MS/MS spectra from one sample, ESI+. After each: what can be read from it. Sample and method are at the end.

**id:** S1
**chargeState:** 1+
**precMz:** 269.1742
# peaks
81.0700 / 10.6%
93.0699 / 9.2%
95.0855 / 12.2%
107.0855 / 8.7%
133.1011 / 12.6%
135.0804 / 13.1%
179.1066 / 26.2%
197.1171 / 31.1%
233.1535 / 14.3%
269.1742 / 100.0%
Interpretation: Losses from the precursor: 2 H2O to 233.1535. Fragments with one fitting formula: 107.0855 C8H11+, 95.0855 C7H11+, 93.0699 C7H9+, 81.0700 C6H9+. No formula scored well. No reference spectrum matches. RT 135 s.

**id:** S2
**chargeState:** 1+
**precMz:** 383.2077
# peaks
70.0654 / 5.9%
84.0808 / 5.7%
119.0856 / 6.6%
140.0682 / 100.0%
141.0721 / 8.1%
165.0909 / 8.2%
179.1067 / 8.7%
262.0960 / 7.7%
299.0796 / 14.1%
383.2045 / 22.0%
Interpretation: Composition C20H31O7+; not identified further. This scan alone may not settle the call. Some main peaks are unassigned, so the spectrum may be mixed. RT 136 s.

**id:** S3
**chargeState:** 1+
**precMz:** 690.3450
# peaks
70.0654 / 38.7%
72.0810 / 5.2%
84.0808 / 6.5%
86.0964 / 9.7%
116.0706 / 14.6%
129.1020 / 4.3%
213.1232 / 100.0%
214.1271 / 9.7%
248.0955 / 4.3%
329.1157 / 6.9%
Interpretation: Fragments with one fitting formula: 116.0706 C5H10NO2+, 86.0964 C5H12N+, 84.0808 C5H10N+, 72.0810 C4H10N+, 70.0654 C4H8N+. Often a marker: 70.0654 (proline immonium); isomers are possible. No formula scored well. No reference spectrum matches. RT 147 s.

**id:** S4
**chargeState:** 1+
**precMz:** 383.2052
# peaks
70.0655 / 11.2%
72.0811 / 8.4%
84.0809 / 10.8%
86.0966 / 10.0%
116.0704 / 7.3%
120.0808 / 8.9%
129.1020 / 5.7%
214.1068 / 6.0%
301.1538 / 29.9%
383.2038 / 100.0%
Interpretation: Fragments with one fitting formula: 120.0808 C8H10N+, 116.0704 C5H10NO2+, 86.0966 C5H12N+, 84.0809 C5H10N+, 72.0811 C4H10N+, 70.0655 C4H8N+. Often a marker: 120.0808 (phenylalanine immonium), 86.0966 (leucine or isoleucine immonium), 84.0809 (lysine or pipecolate immonium); isomers are possible. No formula scored well. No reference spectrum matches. RT 151 s.

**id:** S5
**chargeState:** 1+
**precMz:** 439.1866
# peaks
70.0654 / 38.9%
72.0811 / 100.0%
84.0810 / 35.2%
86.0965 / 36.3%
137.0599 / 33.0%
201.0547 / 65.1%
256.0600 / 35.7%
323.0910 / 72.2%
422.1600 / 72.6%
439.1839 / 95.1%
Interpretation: Ion C24H27N2O6+, likely [M+H]+ of C24H26N2O6; structure open. This scan alone may not settle the call. RT 159 s.
Assigned peaks: 70.0654 C4H8N+; 72.0811 C4H10N+; 84.0810 C5H10N+; 86.0965 C5H12N+; 137.0599 C8H9O2+; 201.0547 C12H9O3+; 256.0600 C14H10NO4+; 323.0910 C19H15O5+; 422.1600 C24H24NO6+ loss of NH3; 439.1839 C24H27N2O6+ (precursor)

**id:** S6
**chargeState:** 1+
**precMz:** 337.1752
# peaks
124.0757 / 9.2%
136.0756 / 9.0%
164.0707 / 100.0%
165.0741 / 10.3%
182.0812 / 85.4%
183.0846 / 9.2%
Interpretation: Ion C17H25N2O5+, likely [M+H]+ of C17H24N2O5; structure open. This scan alone may not settle the call. RT 160 s.
Assigned peaks: 124.0757 C7H10NO+; 136.0756 C8H10NO+; 164.0707 C9H10NO2+; 182.0812 C9H12NO3+

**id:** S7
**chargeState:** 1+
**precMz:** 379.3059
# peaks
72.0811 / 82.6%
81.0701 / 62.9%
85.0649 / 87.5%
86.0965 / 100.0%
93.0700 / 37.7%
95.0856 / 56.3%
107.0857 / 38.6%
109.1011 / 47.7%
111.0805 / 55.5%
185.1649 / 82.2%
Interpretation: Fragments with one fitting formula: 109.1011 C8H13+, 107.0857 C8H11+, 95.0856 C7H11+, 93.0700 C7H9+, 86.0965 C5H12N+, 81.0701 C6H9+, 72.0811 C4H10N+. Often a marker: 86.0965 (leucine or isoleucine immonium); isomers are possible. Ranked ion formulas (unconfirmed): C21H39N4O2+, score 0.19. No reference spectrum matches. RT 160 s.

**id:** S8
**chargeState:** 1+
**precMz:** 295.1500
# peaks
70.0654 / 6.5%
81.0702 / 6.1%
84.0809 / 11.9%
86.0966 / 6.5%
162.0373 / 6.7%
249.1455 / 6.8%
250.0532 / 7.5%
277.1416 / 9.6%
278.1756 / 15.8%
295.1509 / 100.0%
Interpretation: Losses from the precursor: CH2O2 to 249.1455. Fragments with one fitting formula: 86.0966 C5H12N+, 84.0809 C5H10N+, 81.0702 C6H9+, 70.0654 C4H8N+. Often a marker: 86.0966 (leucine or isoleucine immonium), 84.0809 (lysine or pipecolate immonium), 70.0654 (proline immonium); isomers are possible. No formula scored well. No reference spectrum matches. RT 164 s.

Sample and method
Species: Mus musculus
Instrument: Q Exactive
Study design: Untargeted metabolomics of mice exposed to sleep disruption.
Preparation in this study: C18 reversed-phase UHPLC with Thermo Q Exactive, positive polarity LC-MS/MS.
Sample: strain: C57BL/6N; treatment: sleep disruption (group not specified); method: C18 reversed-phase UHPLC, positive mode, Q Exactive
Study: ONR MouseStudy
